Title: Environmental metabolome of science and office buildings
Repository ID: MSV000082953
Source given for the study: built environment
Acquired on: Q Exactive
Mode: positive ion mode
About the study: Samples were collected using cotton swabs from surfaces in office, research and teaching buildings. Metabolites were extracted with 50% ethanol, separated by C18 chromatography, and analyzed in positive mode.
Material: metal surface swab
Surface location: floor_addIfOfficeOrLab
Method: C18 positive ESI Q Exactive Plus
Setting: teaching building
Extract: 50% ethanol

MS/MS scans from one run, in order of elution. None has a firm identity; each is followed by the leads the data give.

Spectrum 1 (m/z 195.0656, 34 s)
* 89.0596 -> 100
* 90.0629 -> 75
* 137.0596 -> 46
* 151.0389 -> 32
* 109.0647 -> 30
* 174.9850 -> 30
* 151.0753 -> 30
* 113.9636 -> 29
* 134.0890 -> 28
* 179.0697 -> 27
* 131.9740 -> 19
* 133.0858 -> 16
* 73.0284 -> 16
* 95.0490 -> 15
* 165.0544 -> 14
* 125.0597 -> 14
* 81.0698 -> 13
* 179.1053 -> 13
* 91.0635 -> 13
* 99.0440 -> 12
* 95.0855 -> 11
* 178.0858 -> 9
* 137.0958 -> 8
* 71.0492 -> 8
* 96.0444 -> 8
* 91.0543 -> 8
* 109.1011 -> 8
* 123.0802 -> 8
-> Ion formula probably C10H11O4+.

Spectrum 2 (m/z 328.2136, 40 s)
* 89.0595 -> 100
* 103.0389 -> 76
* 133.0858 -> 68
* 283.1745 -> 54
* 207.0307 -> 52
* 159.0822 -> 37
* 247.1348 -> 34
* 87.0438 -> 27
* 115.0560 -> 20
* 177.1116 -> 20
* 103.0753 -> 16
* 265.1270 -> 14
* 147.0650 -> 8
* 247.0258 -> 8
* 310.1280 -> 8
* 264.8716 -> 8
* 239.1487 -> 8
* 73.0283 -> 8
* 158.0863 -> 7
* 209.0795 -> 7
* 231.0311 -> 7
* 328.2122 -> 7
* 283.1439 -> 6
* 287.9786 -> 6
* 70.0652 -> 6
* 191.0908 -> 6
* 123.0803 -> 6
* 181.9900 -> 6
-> By mass alone: 147.0650 C6H11O4+, 133.0858 C6H13O3+, 123.0803 C8H11O+, 103.0753 C5H11O2+, 103.0389 C4H7O3+, 89.0595 C4H9O2+, 87.0438 C4H7O2+, 73.0283 C3H5O2+, 70.0652 C4H8N+. No confident formula. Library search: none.

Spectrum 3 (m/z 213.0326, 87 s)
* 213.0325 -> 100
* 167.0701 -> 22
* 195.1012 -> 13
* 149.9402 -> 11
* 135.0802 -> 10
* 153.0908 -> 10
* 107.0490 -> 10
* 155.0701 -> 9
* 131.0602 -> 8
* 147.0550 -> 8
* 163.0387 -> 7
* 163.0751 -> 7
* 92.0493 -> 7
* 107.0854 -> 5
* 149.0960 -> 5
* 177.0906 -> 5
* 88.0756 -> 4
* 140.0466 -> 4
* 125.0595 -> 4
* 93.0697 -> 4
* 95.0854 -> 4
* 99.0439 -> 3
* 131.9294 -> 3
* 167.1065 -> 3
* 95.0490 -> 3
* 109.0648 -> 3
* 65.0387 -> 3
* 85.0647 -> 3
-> Ion formula probably C8H9N2O3S+.

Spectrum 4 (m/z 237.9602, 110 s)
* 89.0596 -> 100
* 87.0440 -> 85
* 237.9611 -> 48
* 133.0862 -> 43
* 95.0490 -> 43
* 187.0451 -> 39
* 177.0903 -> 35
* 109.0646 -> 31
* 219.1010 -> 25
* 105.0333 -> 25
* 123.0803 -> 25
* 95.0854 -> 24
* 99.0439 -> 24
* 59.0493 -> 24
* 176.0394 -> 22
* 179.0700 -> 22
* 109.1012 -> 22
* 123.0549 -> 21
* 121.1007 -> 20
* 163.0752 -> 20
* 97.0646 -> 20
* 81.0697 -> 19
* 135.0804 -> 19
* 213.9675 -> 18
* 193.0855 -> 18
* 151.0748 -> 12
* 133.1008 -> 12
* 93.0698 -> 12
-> The ion is C7H5NNaO3S2+. Another ion of the same compound would help confirm this. Much of the strong signal is not assigned to this ion.

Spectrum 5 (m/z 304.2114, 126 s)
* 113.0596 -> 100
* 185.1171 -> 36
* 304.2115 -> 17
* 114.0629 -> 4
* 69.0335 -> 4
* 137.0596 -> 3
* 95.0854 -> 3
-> Ion C15H30NO5+, likely [M+NH4]+ of C15H26O5; structure open. (p = 0.72).
Annotated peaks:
  113.0596 C6H9O2+ (loss of C9H21NO3)
  185.1171 C10H17O3+ (loss of C5H13NO2)
  304.2115 precursor

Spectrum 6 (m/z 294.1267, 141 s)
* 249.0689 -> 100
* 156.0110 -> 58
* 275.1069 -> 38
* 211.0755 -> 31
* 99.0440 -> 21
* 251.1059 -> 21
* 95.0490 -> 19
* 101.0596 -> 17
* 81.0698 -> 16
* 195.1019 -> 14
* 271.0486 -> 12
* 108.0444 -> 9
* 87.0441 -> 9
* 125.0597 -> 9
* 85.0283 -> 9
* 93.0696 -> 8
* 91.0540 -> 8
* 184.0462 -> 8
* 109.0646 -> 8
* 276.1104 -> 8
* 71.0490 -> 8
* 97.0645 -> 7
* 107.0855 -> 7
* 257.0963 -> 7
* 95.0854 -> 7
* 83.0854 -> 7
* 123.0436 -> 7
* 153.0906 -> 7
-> Precursor loses C2H7N to 249.0689. By mass alone: 125.0597 C7H9O2+, 123.0436 C7H7O2+, 109.0646 C7H9O+, 108.0444 C6H6NO+, 107.0855 C8H11+, 101.0596 C5H9O2+, 99.0440 C5H7O2+, 97.0645 C6H9O+, 95.0854 C7H11+, 95.0490 C6H7O+, 93.0696 C7H9+, 91.0540 C7H7+, 87.0441 C4H7O2+, 85.0283 C4H5O2+, 83.0854 C6H11+, 81.0698 C6H9+, 71.0490 C4H7O+. No confident formula. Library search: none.

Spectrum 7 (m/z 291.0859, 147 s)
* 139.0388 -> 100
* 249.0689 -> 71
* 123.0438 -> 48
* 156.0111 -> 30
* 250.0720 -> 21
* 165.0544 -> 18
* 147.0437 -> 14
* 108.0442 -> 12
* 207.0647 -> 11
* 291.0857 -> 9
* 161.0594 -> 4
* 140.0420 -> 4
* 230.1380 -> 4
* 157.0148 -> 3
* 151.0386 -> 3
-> Likely epicatechin, Oc1cc(O)c2c(c1)OC(c1ccc(O)c(O)c1)C(O)C2 (C15H14O6, [M+H]+). Likely class: Flavonoids. (p = 0.78).
Chance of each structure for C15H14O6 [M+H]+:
  epicatechin, Oc1cc(O)c2c(c1)OC(c1ccc(O)c(O)c1)C(O)C2 0.78
  none of these 0.22
Annotated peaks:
  123.0438 C7H7O2+ (loss of C8H8O4)
  139.0388 C7H7O3+ (loss of C8H8O3)
  147.0437 C9H7O2+ (loss of C6H8O4)
  161.0594 C10H9O2+ (loss of C5H6O4)
  165.0544 C9H9O3+ (loss of C6H6O3)
  207.0647 C11H11O4+ (loss of C4H4O2)
  291.0857 precursor

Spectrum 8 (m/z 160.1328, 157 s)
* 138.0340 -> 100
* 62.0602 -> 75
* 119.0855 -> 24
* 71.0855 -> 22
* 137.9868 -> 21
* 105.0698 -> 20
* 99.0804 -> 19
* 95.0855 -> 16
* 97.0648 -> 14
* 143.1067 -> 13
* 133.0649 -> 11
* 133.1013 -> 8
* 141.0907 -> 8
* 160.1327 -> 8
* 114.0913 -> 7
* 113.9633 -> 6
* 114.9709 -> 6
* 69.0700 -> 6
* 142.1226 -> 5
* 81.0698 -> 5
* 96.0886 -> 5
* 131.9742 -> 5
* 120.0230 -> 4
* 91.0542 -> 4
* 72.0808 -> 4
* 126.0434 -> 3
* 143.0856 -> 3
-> The ion is C8H18NO2+. Much of the strong signal is not assigned to this ion.

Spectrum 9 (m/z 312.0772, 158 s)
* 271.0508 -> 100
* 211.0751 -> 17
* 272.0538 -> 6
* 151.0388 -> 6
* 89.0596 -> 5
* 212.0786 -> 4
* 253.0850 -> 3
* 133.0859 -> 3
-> Tentative formulas, best first: C18H15ClNO2+ (score 0.11, explains 68%). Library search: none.

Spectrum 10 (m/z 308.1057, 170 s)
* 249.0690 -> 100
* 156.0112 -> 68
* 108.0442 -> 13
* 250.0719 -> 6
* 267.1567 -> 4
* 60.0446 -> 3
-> Ion formula probably C14H18N3O3S+. Likely class: Benzene and substituted derivatives. (p = 0.89).
Chance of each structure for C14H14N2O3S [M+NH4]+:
  monoacetyldapsone, CC(=O)Nc1ccc(S(=O)(=O)c2ccc(N)cc2)cc1 0.30
  none of these 0.70
Annotated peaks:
  108.0442 C6H6NO+
  156.0112 C6H6NO2S+ (loss of C8H12N2O)
  249.0690 C12H13N2O2S+ (loss of C2H5NO)

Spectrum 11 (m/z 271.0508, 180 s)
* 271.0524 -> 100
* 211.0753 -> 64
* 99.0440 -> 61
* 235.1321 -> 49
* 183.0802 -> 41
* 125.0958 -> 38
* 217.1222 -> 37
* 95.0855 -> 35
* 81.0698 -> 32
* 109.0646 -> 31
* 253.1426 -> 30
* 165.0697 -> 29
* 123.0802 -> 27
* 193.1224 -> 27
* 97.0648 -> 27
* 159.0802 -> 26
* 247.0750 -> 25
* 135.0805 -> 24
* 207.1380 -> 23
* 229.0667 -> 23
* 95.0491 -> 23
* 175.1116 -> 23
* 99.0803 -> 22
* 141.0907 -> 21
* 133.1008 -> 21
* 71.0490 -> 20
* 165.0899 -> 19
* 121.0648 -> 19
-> Ion formula probably C12H12N2NaO2S+.

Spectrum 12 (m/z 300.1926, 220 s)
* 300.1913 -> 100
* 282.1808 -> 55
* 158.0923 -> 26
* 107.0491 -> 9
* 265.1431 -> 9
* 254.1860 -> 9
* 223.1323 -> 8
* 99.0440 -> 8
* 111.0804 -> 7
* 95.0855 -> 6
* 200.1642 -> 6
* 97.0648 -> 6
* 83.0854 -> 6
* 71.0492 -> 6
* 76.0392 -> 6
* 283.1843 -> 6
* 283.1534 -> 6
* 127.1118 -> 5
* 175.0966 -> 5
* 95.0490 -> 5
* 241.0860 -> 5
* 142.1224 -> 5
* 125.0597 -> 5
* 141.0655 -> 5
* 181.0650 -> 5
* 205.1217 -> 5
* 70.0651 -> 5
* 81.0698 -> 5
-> Ion C14H26N3O4+, likely [M+H]+ of C14H25N3O4; structure open. (p = 0.71).
Annotated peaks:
  70.0651 C4H8N+
  71.0492 C4H7O+
  76.0392 C2H6NO2+
  81.0698 C6H9+
  83.0854 C6H11+
  95.0490 C6H7O+
  95.0855 C7H11+
  97.0648 C6H9O+
  99.0440 C5H7O2+
  107.0491 C7H7O+ (loss of C7H19N3O3)
  111.0804 C7H11O+ (loss of C7H15N3O3)
  125.0597 C7H9O2+ (loss of C7H17N3O2)
  127.1118 C8H15O+ (loss of C6H11N3O3)
  141.0655 C6H9N2O2+ (loss of C8H17NO2)
  142.1224 C8H16NO+ (loss of C6H10N2O3)
  158.0923 C6H12N3O2+ (loss of C8H14O2)
  175.0966 C8H15O4+ (loss of C6H11N3)
  200.1642 C11H22NO2+ (loss of C3H4N2O2)
  205.1217 C13H17O2+ (loss of CH9N3O2)
  223.1323 C13H19O3+ (loss of CH7N3O)
  254.1860 C13H24N3O2+ (loss of CH2O2)
  282.1808 C14H24N3O3+ (loss of H2O)
  300.1913 precursor

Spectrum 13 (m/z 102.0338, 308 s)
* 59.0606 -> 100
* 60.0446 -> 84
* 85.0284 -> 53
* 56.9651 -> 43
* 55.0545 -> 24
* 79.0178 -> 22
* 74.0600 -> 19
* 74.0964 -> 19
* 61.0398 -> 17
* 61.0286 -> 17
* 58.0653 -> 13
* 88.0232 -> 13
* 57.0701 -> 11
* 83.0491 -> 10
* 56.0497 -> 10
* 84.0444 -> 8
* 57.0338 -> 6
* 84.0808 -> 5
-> No confident formula. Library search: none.

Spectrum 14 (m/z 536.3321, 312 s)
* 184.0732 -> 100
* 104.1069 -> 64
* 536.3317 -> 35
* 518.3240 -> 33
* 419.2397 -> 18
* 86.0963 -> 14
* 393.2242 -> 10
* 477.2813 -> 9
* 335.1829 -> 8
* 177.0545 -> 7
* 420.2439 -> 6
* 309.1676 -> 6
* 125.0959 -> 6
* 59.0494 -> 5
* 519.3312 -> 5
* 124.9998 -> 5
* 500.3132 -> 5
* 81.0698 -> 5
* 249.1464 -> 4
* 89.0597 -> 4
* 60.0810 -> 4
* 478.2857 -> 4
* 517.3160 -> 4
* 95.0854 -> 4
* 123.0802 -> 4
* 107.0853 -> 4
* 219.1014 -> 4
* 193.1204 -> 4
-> A weak lead: LPC 18:2;O, C26H50NO8P, [M+H]+. (p = 0.78).
Annotated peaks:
  59.0494 C3H7O+
  60.0810 C3H10N+
  81.0698 C6H9+
  86.0963 C5H12N+
  89.0597 C4H9O2+
  104.1069 C5H14NO+
  124.9998 C2H6O4P+
  125.0959 C8H13O+
  177.0545 C10H9O3+
  184.0732 C5H15NO4P+
  500.3132 C26H47NO6P+ (loss of 2 H2O)
  518.3240 C26H49NO7P+ (loss of H2O)
  536.3317 precursor

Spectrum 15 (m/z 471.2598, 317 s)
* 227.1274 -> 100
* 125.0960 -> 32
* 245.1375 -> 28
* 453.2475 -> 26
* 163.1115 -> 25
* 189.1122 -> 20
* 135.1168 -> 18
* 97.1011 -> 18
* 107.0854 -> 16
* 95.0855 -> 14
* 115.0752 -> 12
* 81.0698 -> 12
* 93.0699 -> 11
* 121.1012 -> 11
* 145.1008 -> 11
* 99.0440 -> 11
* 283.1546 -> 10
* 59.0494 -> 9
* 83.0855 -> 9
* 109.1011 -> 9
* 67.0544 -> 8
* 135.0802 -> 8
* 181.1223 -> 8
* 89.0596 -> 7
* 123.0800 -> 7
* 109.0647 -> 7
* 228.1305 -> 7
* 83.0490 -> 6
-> Ion C24H39O9+, likely [M+H]+ of C24H38O9; structure open. (p = 0.82).
Annotated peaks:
  59.0494 C3H7O+
  67.0544 C5H7+
  81.0698 C6H9+
  83.0490 C5H7O+
  83.0855 C6H11+
  89.0596 C4H9O2+
  93.0699 C7H9+
  95.0855 C7H11+
  97.1011 C7H13+
  99.0440 C5H7O2+
  107.0854 C8H11+
  109.0647 C7H9O+
  109.1011 C8H13+
  115.0752 C6H11O2+
  121.1012 C9H13+
  123.0800 C8H11O+
  125.0960 C8H13O+
  135.0802 C9H11O+
  135.1168 C10H15+
  145.1008 C11H13+
  163.1115 C11H15O+
  181.1223 C11H17O2+
  189.1122 C9H17O4+
  227.1274 C12H19O4+
  245.1375 C12H21O5+
  283.1546 C15H23O5+ (loss of C9H16O4)
  453.2475 C24H37O8+ (loss of H2O)

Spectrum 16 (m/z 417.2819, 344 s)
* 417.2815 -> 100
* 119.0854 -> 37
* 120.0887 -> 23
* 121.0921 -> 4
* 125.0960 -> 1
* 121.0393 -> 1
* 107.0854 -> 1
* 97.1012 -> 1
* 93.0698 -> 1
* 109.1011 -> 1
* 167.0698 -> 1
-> Ion C20H42NaO7+, likely [M+Na]+ of C20H42O7; structure open. Likely class: Organooxygen compounds. Another ion of the same compound would help confirm this. (p = 0.87).
Annotated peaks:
  119.0854 C9H11+
  417.2815 precursor

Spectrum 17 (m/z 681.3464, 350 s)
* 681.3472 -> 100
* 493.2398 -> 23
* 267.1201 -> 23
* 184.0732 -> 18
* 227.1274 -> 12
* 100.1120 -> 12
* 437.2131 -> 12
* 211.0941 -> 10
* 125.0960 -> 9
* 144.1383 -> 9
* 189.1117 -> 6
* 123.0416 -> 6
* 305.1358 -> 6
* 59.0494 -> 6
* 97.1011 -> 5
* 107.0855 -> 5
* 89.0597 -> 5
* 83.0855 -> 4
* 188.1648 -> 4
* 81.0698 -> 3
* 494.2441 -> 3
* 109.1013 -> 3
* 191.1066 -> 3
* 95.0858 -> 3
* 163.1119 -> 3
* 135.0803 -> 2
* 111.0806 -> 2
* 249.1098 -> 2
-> By mass alone: 163.1119 C11H15O+, 144.1383 C8H18NO+, 135.0803 C9H11O+, 125.0960 C8H13O+, 111.0806 C7H11O+, 109.1013 C8H13+, 107.0855 C8H11+, 100.1120 C6H14N+, 97.1011 C7H13+, 95.0858 C7H11+, 89.0597 C4H9O2+, 83.0855 C6H11+, 81.0698 C6H9+, 59.0494 C3H7O+. No confident formula. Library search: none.

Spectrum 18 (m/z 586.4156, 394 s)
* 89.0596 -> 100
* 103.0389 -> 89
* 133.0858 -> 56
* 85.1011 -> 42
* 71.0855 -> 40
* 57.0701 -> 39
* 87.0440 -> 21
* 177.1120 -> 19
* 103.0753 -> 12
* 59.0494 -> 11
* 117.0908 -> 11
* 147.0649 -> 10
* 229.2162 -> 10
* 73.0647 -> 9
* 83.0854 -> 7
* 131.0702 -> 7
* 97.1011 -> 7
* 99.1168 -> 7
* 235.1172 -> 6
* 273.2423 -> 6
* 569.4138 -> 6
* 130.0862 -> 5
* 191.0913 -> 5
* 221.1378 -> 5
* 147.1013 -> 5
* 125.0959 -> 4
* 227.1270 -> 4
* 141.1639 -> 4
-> [M+NH4]+ of C28H56O11; a weak lead is CCCCCCCCCCOCCOCCOCCOCCOCCOCCOCCOCCOCC(=O)O or something close to it. (p = 0.69).
Chance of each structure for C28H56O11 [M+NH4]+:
  CCCCCCCCCCOCCOCCOCCOCCOCCOCCOCCOCCOCC(=O)O 0.69
  none of these 0.31
Annotated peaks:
  57.0701 C4H9+
  59.0494 C3H7O+
  71.0855 C5H11+
  73.0647 C4H9O+
  83.0854 C6H11+
  85.1011 C6H13+
  87.0440 C4H7O2+
  89.0596 C4H9O2+
  97.1011 C7H13+
  99.1168 C7H15+
  103.0389 C4H7O3+
  103.0753 C5H11O2+
  117.0908 C6H13O2+
  125.0959 C8H13O+
  131.0702 C6H11O3+
  133.0858 C6H13O3+
  147.0649 C6H11O4+
  147.1013 C7H15O3+
  177.1120 C8H17O4+
  191.0913 C8H15O5+
  221.1378 C10H21O5+
  227.1270 C12H19O4+
  229.2162 C14H29O2+
  235.1172 C10H19O6+
  273.2423 C16H33O3+

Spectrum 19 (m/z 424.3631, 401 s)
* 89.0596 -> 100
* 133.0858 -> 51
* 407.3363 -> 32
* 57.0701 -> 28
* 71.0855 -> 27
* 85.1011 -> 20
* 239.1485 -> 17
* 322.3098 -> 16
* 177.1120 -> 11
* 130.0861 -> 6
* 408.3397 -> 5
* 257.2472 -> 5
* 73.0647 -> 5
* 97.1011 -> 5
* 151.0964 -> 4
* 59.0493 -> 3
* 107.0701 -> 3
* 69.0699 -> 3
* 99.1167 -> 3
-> [M+NH4]+ of C22H46O6; a weak lead is Laureth-5, CCCCCCCCCCCCOCCOCCOCCOCCOCCO or something close to it. Likely class: Organooxygen compounds. (p = 0.68).
Chance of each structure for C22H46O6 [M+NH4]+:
  Laureth-5, CCCCCCCCCCCCOCCOCCOCCOCCOCCO 0.68
  CCCCCC(C)CCCCCOCCOCCOCCOCCOCCO 0.07
  CCCCCCCCC(C)CCOCCOCCOCCOCCOCCO 0.06
  CCCCCCC(C)CCCCOCCOCCOCCOCCOCCO 0.03
  none of these 0.16
Annotated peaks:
  57.0701 C4H9+
  71.0855 C5H11+
  73.0647 C4H9O+
  85.1011 C6H13+
  97.1011 C7H13+
  239.1485 C10H23O6+ (loss of C12H27N)
  322.3098 C21H40NO+ (loss of CH10O5)
  407.3363 C22H47O6+ (loss of NH3)
